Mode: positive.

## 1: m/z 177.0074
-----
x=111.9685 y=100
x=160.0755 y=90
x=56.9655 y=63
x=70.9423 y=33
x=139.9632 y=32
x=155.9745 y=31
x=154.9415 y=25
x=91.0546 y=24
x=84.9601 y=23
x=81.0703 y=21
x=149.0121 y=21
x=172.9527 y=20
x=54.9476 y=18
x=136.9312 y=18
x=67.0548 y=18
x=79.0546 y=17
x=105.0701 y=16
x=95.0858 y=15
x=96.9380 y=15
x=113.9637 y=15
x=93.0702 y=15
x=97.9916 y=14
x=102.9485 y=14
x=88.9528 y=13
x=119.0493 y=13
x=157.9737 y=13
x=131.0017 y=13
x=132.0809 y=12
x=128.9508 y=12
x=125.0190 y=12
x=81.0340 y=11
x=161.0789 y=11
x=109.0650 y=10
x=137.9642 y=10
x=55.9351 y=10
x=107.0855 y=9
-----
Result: Reads as iron adduct ion (FeC2H9N4O2+). This scan alone may not settle the call. (p = 0.90). Elutes at 388 s.

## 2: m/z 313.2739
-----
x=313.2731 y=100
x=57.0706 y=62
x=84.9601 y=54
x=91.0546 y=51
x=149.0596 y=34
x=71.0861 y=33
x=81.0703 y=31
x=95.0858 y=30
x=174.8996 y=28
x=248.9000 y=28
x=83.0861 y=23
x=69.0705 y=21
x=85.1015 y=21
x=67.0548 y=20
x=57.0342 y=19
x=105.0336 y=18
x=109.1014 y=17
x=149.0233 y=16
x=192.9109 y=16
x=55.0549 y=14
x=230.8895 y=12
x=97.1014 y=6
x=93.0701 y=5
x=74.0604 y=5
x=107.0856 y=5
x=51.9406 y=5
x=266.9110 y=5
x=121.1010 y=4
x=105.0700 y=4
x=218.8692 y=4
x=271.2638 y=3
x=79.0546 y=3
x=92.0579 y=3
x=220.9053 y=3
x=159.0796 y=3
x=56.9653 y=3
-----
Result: Tentatively the lipid MG 16:0 (C19H38O4, [M+H-H2O]+). (p = 0.54). Elutes at 388 s.
Annotated peaks: 55.0549 C4H7+; 57.0342 C3H5O+; 57.0706 C4H9+; 67.0548 C5H7+; 69.0705 C5H9+; 71.0861 C5H11+; 79.0546 C6H7+; 81.0703 C6H9+; 83.0861 C6H11+; 85.1015 C6H13+; 91.0546 C7H7+; 93.0701 C7H9+; 95.0858 C7H11+; 97.1014 C7H13+; 105.0700 C8H9+; 107.0856 C8H11+; 109.1014 C8H13+; 121.1010 C9H13+ (loss of C10H24O3); 271.2638 C17H35O2+ (loss of C2H2O); 313.2731 C19H37O3+ precursor

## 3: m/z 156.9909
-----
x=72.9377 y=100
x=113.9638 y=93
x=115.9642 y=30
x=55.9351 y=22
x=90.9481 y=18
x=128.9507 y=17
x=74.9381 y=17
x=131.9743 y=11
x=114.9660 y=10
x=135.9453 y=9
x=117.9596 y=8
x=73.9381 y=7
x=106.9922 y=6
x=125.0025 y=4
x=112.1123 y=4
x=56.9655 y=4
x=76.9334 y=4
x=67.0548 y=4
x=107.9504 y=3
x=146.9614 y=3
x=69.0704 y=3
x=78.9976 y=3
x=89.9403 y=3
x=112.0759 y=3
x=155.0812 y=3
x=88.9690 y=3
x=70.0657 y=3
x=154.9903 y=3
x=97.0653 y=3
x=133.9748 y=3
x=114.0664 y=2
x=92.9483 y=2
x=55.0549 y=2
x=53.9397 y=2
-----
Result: Reads as inorganic or metal-containing ion. (p = 0.80). Elutes at 389 s.

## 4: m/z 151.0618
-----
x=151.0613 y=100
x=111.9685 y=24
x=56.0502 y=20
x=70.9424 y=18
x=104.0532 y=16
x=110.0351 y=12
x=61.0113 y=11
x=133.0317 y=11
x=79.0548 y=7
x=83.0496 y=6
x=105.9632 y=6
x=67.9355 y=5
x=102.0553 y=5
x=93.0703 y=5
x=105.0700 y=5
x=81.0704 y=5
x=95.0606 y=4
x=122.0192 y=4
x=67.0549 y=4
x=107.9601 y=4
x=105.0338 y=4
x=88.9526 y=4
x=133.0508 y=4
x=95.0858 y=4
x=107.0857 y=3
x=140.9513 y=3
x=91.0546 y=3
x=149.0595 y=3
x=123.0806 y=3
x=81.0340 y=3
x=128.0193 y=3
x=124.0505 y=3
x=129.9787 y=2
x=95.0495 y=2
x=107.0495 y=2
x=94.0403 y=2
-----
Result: Ion formula probably C6H7N4O+. Elutes at 389 s.

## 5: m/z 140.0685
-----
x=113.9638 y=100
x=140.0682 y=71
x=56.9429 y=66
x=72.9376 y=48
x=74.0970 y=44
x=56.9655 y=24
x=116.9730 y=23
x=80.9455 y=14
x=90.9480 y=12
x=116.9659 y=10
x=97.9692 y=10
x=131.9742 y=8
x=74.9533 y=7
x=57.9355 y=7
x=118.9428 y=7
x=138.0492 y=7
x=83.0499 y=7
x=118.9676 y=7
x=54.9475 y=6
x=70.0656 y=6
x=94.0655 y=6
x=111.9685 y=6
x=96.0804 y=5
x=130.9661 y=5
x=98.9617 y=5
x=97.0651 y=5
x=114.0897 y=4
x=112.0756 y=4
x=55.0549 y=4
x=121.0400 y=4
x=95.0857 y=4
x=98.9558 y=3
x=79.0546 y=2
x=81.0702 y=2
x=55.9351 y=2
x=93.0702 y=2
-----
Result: Reads as inorganic or metal-containing ion. (p = 0.80). Elutes at 389 s.

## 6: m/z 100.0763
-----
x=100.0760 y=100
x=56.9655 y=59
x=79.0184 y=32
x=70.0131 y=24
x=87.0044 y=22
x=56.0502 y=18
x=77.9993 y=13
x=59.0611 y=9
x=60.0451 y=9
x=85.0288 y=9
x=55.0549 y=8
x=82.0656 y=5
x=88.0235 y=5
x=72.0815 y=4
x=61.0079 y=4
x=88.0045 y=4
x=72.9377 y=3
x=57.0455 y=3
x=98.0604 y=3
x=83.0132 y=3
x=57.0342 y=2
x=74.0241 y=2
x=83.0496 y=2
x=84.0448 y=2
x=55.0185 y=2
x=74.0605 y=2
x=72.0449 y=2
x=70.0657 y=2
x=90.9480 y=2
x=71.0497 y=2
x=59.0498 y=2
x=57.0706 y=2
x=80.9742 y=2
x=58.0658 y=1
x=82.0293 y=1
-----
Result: Ion formula probably C5H10NO+. This scan alone may not settle the call. Elutes at 389 s.

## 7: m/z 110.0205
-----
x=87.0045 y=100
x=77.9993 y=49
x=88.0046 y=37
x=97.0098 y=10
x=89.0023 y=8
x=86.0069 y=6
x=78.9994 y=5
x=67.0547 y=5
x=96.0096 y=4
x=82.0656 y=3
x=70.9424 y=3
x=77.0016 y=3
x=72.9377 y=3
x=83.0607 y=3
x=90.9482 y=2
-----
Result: Reads as magnesium adduct ion (MgC2H4N3O+). (p = 0.91). Elutes at 390 s.

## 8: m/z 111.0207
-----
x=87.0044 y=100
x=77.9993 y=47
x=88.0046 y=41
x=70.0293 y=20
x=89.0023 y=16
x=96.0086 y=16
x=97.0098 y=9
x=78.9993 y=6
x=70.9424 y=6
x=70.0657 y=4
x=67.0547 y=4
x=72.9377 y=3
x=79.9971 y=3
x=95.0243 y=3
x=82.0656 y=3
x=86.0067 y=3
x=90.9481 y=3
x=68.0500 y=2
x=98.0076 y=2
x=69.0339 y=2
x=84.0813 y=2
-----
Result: Small ions: 96.0086 C4H2NO2+. No confident formula. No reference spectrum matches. Elutes at 390 s.

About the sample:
Organism: Mus musculus
Mass spectrometer: Q Exactive Plus
Study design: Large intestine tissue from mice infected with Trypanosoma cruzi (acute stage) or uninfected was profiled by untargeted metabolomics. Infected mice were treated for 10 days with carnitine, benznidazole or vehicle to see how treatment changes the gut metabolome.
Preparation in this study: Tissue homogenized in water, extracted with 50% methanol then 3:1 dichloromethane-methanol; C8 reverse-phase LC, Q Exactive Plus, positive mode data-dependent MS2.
Sample metadata: health: uninfected; material: large intestine tissue; time: 10 days of treatment; intestine segment position: B; treatment: none (uninfected)
Dataset: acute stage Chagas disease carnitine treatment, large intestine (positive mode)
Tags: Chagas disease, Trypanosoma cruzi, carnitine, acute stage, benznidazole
